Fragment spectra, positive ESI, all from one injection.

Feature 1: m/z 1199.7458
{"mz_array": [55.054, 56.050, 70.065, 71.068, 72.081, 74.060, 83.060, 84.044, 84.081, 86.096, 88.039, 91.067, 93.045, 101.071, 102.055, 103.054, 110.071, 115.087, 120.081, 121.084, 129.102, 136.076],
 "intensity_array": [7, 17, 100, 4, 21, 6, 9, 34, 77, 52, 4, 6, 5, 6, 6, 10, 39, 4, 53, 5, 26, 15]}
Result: Low-mass fragments fit 136.076 C8H10NO+, 129.102 C6H13N2O+, 120.081 C8H10N+, 110.071 C5H8N3+, 103.054 C8H7+, 102.055 C4H8NO2+, 101.071 C4H9N2O+, 93.045 C5H5N2+, 86.096 C5H12N+, 84.081 C5H10N+, 84.044 C4H6NO+, 83.060 C4H7N2+, 74.060 C3H8NO+, 72.081 C4H10N+, 70.065 C4H8N+, 56.050 C3H6N+, 55.054 C4H7+. Commonly read as 136.076 (tyrosine immonium), 120.081 (phenylalanine immonium), 110.071 (histidine immonium), though other structures fit. Formula: undetermined. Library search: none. tR 4.7 min.

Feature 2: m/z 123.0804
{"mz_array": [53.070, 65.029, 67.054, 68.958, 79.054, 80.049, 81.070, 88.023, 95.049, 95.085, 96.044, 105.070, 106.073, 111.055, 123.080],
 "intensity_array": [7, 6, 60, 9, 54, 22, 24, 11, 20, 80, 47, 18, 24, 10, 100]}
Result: Likely formula C8H10O ([M+H]+, ion C8H11O+). tR 3.3 min.
Peaks: m/z 67.054 C5H7+ loss of C3H4O | m/z 79.054 C6H7+ loss of C2H4O | m/z 81.070 C6H9+ loss of C2H2O | m/z 95.049 C6H7O+ loss of C2H4 | m/z 95.085 C7H11+ loss of CO | m/z 105.070 C8H9+ loss of H2O | m/z 123.080 C8H11O+ precursor

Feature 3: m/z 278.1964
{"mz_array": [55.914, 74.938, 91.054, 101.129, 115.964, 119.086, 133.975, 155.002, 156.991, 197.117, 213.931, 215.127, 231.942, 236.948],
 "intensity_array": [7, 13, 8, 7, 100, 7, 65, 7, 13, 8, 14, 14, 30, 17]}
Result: Formula: undetermined. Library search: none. tR 4.4 min.

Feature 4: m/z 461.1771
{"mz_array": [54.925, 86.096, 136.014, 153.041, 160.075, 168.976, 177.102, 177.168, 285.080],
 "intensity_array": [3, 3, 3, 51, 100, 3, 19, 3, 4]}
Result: Formula: undetermined. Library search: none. tR 1.1 min.

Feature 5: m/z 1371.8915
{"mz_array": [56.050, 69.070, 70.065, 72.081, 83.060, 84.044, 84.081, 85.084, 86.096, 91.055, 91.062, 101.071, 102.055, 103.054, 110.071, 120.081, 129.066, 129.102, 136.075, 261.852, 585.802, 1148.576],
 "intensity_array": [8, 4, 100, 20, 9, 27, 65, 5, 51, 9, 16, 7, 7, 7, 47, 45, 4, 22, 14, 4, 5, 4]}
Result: Low-mass fragments fit 136.075 C8H10NO+, 129.102 C6H13N2O+, 120.081 C8H10N+, 110.071 C5H8N3+, 103.054 C8H7+, 102.055 C4H8NO2+, 101.071 C4H9N2O+, 91.055 C7H7+, 86.096 C5H12N+, 84.081 C5H10N+, 84.044 C4H6NO+, 83.060 C4H7N2+, 72.081 C4H10N+, 70.065 C4H8N+, 56.050 C3H6N+. Commonly read as 120.081 (phenylalanine immonium), 110.071 (histidine immonium), 86.096 (leucine or isoleucine immonium), though other structures fit. Formula: undetermined. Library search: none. tR 4.7 min.

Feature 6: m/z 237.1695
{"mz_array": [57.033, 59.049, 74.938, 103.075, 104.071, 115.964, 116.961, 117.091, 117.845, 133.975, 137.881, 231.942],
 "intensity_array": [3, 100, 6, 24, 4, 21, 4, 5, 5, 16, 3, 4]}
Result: Likely formula C11H24O5 ([M+H]+, ion C11H25O5+). Likely class: Organooxygen compounds. This scan alone may not settle the call. tR 4.1 min.
Peaks: m/z 59.049 C3H7O+ | m/z 103.075 C5H11O2+ | m/z 117.091 C6H13O2+

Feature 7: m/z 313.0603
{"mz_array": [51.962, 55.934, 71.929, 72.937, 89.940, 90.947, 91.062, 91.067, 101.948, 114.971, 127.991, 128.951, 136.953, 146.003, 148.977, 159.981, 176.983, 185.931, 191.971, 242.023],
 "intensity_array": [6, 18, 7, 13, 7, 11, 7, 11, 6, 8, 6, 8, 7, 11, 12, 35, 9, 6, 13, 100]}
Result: Likely inorganic or metal-containing ion. tR 4.3 min.

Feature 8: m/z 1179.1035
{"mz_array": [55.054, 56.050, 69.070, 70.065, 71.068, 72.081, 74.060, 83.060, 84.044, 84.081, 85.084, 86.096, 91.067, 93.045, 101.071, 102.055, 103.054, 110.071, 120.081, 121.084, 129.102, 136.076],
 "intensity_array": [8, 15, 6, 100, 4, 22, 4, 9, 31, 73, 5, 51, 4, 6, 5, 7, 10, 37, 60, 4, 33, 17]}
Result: Low-mass fragments fit 136.076 C8H10NO+, 129.102 C6H13N2O+, 120.081 C8H10N+, 110.071 C5H8N3+, 103.054 C8H7+, 102.055 C4H8NO2+, 93.045 C5H5N2+, 86.096 C5H12N+, 84.081 C5H10N+, 84.044 C4H6NO+, 83.060 C4H7N2+, 72.081 C4H10N+, 70.065 C4H8N+, 69.070 C5H9+, 56.050 C3H6N+, 55.054 C4H7+. Commonly read as 136.076 (tyrosine immonium), 120.081 (phenylalanine immonium), 110.071 (histidine immonium), though other structures fit. Formula: undetermined. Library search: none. tR 4.7 min.

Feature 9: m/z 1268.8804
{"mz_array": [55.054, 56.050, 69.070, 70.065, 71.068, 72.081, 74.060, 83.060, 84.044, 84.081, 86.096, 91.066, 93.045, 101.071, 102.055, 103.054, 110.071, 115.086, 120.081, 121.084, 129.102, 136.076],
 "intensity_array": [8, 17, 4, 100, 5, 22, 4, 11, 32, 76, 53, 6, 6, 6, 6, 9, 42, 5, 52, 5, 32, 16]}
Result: Low-mass fragments fit 136.076 C8H10NO+, 129.102 C6H13N2O+, 120.081 C8H10N+, 110.071 C5H8N3+, 103.054 C8H7+, 102.055 C4H8NO2+, 101.071 C4H9N2O+, 93.045 C5H5N2+, 86.096 C5H12N+, 84.081 C5H10N+, 84.044 C4H6NO+, 83.060 C4H7N2+, 72.081 C4H10N+, 70.065 C4H8N+, 56.050 C3H6N+, 55.054 C4H7+. Commonly read as 136.076 (tyrosine immonium), 120.081 (phenylalanine immonium), 110.071 (histidine immonium), though other structures fit. Formula: undetermined. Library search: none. tR 4.7 min.

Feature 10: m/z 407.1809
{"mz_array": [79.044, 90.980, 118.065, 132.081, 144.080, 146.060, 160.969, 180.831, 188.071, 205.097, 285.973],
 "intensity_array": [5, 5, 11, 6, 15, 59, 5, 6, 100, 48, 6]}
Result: Likely formula C20H26N2O7 ([M+H]+, ion C20H27N2O7+). Likely class: Carboxylic acids and derivatives. tR 2.8 min.
Peaks: m/z 118.065 C8H8N+ | m/z 132.081 C9H10N+ | m/z 144.080 C10H10N+ | m/z 146.060 C9H8NO+ | m/z 188.071 C11H10NO2+ | m/z 205.097 C11H13N2O2+

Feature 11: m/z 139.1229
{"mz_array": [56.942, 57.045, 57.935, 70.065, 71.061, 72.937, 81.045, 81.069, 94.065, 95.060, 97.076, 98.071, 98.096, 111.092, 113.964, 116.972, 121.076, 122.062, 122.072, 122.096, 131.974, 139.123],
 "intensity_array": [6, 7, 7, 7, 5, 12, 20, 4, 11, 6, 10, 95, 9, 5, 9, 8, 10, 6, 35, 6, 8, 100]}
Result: Composition C8H15N2+; not identified further. This scan alone may not settle the call. tR 1.0 min.

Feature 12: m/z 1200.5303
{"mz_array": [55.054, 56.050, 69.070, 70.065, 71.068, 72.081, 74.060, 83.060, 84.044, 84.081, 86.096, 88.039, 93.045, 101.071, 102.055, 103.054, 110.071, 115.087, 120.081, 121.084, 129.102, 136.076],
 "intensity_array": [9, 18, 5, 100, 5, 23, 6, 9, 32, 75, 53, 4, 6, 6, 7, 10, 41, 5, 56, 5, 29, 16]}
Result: Low-mass fragments fit 136.076 C8H10NO+, 129.102 C6H13N2O+, 120.081 C8H10N+, 115.087 C5H11N2O+, 110.071 C5H8N3+, 103.054 C8H7+, 102.055 C4H8NO2+, 101.071 C4H9N2O+, 93.045 C5H5N2+, 86.096 C5H12N+, 84.081 C5H10N+, 84.044 C4H6NO+, 83.060 C4H7N2+, 74.060 C3H8NO+, 72.081 C4H10N+, 70.065 C4H8N+, 69.070 C5H9+, 56.050 C3H6N+, 55.054 C4H7+. Commonly read as 136.076 (tyrosine immonium), 120.081 (phenylalanine immonium), 110.071 (histidine immonium), though other structures fit. Formula: undetermined. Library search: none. tR 4.7 min.

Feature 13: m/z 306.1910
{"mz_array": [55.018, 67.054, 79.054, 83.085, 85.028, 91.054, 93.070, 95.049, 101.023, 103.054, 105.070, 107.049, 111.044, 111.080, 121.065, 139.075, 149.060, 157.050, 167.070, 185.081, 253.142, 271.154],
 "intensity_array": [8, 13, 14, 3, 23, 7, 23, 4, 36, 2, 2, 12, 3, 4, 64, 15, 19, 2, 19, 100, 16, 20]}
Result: Likely formula C14H24O6 ([M+NH4]+, ion C14H28NO6+). tR 4.6 min.
Peaks: m/z 55.018 C3H3O+ | m/z 67.054 C5H7+ | m/z 79.054 C6H7+ | m/z 85.028 C4H5O2+ | m/z 91.054 C7H7+ | m/z 93.070 C7H9+ | m/z 95.049 C6H7O+ | m/z 101.023 C4H5O3+ | m/z 107.049 C7H7O+ | m/z 121.065 C8H9O+ | m/z 139.075 C8H11O2+ | m/z 149.060 C9H9O2+ | m/z 167.070 C9H11O3+ | m/z 253.142 C14H21O4+ loss of 2 H2O + NH3 | m/z 271.154 C14H23O5+ loss of H2O + NH3

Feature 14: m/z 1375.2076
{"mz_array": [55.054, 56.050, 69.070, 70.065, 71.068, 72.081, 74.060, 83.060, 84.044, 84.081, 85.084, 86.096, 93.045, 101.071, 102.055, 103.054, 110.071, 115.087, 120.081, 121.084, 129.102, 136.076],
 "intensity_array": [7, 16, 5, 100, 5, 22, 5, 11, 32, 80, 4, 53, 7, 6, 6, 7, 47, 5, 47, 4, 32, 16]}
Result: Low-mass fragments fit 136.076 C8H10NO+, 129.102 C6H13N2O+, 120.081 C8H10N+, 110.071 C5H8N3+, 103.054 C8H7+, 102.055 C4H8NO2+, 101.071 C4H9N2O+, 93.045 C5H5N2+, 86.096 C5H12N+, 84.081 C5H10N+, 84.044 C4H6NO+, 83.060 C4H7N2+, 72.081 C4H10N+, 70.065 C4H8N+, 56.050 C3H6N+, 55.054 C4H7+. Commonly read as 136.076 (tyrosine immonium), 120.081 (phenylalanine immonium), 110.071 (histidine immonium), though other structures fit. Formula: undetermined. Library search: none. tR 4.8 min.

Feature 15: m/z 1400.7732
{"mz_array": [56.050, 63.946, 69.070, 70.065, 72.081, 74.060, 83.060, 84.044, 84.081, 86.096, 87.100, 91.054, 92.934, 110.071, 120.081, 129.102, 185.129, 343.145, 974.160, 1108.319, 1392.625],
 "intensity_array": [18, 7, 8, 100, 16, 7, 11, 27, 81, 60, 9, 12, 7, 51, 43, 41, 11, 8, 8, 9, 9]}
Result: Low-mass fragments fit 129.102 C6H13N2O+, 120.081 C8H10N+, 110.071 C5H8N3+, 91.054 C7H7+, 86.096 C5H12N+, 84.081 C5H10N+, 84.044 C4H6NO+, 83.060 C4H7N2+, 74.060 C3H8NO+, 72.081 C4H10N+, 70.065 C4H8N+, 69.070 C5H9+, 56.050 C3H6N+. Commonly read as 120.081 (phenylalanine immonium), 110.071 (histidine immonium), 86.096 (leucine or isoleucine immonium), though other structures fit. Formula: undetermined. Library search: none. tR 4.7 min.

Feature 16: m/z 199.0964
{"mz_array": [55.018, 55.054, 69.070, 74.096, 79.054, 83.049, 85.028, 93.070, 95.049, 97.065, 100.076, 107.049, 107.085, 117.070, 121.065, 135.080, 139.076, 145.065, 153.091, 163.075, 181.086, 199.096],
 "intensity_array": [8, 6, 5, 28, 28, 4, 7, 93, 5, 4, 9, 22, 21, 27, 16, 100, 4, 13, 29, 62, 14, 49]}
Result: Likely formula C10H14O4 ([M+H]+, ion C10H15O4+). tR 3.2 min.
Peaks: m/z 55.018 C3H3O+ | m/z 55.054 C4H7+ | m/z 69.070 C5H9+ | m/z 79.054 C6H7+ | m/z 85.028 C4H5O2+ | m/z 93.070 C7H9+ | m/z 95.049 C6H7O+ | m/z 107.049 C7H7O+ loss of C3H8O3 | m/z 107.085 C8H11+ loss of C2H4O4 | m/z 117.070 C9H9+ loss of CH6O4 | m/z 121.065 C8H9O+ loss of C2H6O3 | m/z 135.080 C9H11O+ loss of CH2O2 + H2O | m/z 145.065 C10H9O+ loss of 3 H2O | m/z 153.091 C9H13O2+ loss of CH2O2 | m/z 163.075 C10H11O2+ loss of 2 H2O | m/z 181.086 C10H13O3+ loss of H2O | m/z 199.096 C10H15O4+ precursor

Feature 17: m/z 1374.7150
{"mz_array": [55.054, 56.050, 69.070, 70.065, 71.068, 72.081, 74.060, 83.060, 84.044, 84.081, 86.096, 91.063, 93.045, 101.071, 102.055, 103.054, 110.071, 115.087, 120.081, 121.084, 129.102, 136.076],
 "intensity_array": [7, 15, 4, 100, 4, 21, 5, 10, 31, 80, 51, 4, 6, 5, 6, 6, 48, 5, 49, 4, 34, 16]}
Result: Low-mass fragments fit 136.076 C8H10NO+, 129.102 C6H13N2O+, 120.081 C8H10N+, 110.071 C5H8N3+, 103.054 C8H7+, 102.055 C4H8NO2+, 101.071 C4H9N2O+, 93.045 C5H5N2+, 86.096 C5H12N+, 84.081 C5H10N+, 84.044 C4H6NO+, 83.060 C4H7N2+, 72.081 C4H10N+, 70.065 C4H8N+, 56.050 C3H6N+, 55.054 C4H7+. Commonly read as 136.076 (tyrosine immonium), 120.081 (phenylalanine immonium), 110.071 (histidine immonium), though other structures fit. Formula: undetermined. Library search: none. tR 4.7 min.

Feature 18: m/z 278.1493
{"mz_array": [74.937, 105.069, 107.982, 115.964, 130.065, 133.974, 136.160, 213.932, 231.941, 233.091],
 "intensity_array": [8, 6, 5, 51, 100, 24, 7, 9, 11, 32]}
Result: Likely formula C14H16N2O3 ([M+NH4]+, ion C14H20N3O3+). This scan alone may not settle the call. tR 4.0 min.
Peaks: m/z 105.069 C8H9+ | m/z 130.065 C9H8N+ | m/z 233.091 C12H13N2O3+ loss of C2H7N

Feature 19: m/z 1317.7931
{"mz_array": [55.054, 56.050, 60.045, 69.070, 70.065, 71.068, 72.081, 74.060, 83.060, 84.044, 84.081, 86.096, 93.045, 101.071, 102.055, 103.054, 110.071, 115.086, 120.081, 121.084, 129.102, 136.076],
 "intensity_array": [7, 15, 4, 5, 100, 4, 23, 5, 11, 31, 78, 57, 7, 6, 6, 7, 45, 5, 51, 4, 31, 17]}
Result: Low-mass fragments fit 136.076 C8H10NO+, 129.102 C6H13N2O+, 120.081 C8H10N+, 115.086 C5H11N2O+, 110.071 C5H8N3+, 103.054 C8H7+, 102.055 C4H8NO2+, 101.071 C4H9N2O+, 93.045 C5H5N2+, 86.096 C5H12N+, 84.081 C5H10N+, 84.044 C4H6NO+, 83.060 C4H7N2+, 74.060 C3H8NO+, 72.081 C4H10N+, 70.065 C4H8N+, 56.050 C3H6N+, 55.054 C4H7+. Commonly read as 136.076 (tyrosine immonium), 120.081 (phenylalanine immonium), 110.071 (histidine immonium), though other structures fit. Formula: undetermined. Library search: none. tR 4.7 min.

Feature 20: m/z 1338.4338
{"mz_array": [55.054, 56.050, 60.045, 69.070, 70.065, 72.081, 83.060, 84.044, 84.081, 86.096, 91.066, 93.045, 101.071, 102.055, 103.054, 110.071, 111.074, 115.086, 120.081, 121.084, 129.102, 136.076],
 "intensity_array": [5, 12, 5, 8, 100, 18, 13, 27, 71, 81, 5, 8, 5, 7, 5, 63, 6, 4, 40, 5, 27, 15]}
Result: Low-mass fragments fit 136.076 C8H10NO+, 129.102 C6H13N2O+, 120.081 C8H10N+, 110.071 C5H8N3+, 103.054 C8H7+, 102.055 C4H8NO2+, 101.071 C4H9N2O+, 93.045 C5H5N2+, 86.096 C5H12N+, 84.081 C5H10N+, 84.044 C4H6NO+, 83.060 C4H7N2+, 72.081 C4H10N+, 70.065 C4H8N+, 69.070 C5H9+, 56.050 C3H6N+. Commonly read as 120.081 (phenylalanine immonium), 110.071 (histidine immonium), 86.096 (leucine or isoleucine immonium), though other structures fit. Formula: undetermined. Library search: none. tR 4.7 min.

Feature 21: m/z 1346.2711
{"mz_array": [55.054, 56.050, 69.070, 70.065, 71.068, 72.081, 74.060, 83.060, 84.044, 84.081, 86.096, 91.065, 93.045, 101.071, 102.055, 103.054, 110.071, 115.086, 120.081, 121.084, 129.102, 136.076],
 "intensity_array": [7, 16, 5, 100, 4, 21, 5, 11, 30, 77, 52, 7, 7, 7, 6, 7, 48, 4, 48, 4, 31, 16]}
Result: Low-mass fragments fit 136.076 C8H10NO+, 129.102 C6H13N2O+, 120.081 C8H10N+, 110.071 C5H8N3+, 103.054 C8H7+, 102.055 C4H8NO2+, 101.071 C4H9N2O+, 93.045 C5H5N2+, 86.096 C5H12N+, 84.081 C5H10N+, 84.044 C4H6NO+, 83.060 C4H7N2+, 74.060 C3H8NO+, 72.081 C4H10N+, 70.065 C4H8N+, 56.050 C3H6N+, 55.054 C4H7+. Commonly read as 136.076 (tyrosine immonium), 120.081 (phenylalanine immonium), 110.071 (histidine immonium), though other structures fit. Formula: undetermined. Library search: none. tR 4.7 min.

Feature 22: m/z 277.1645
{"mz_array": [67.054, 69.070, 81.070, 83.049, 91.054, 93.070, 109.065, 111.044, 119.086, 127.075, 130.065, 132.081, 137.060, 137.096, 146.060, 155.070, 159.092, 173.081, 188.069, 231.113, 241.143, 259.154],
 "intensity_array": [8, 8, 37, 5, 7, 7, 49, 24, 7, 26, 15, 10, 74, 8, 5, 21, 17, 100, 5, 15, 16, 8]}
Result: Tentative composition C13H25O6+. Another ion of the same compound would help confirm this. tR 4.3 min.
Peaks: m/z 67.054 C5H7+ | m/z 69.070 C5H9+ | m/z 81.070 C6H9+ | m/z 83.049 C5H7O+ | m/z 91.054 C7H7+ | m/z 93.070 C7H9+ | m/z 109.065 C7H9O+ | m/z 111.044 C6H7O2+ | m/z 119.086 C9H11+ | m/z 127.075 C7H11O2+ | m/z 137.060 C8H9O2+ | m/z 137.096 C9H13O+ | m/z 173.081 C8H13O4+ | m/z 241.143 C13H21O4+ loss of 2 H2O | m/z 259.154 C13H23O5+ loss of H2O

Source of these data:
Organism: Mus musculus
Acquired on: Q Exactive
Extract: 70% methanol
Genotype: Baat knockout
Material: blood serum
Dataset: BAAT knockout mouse metabolome
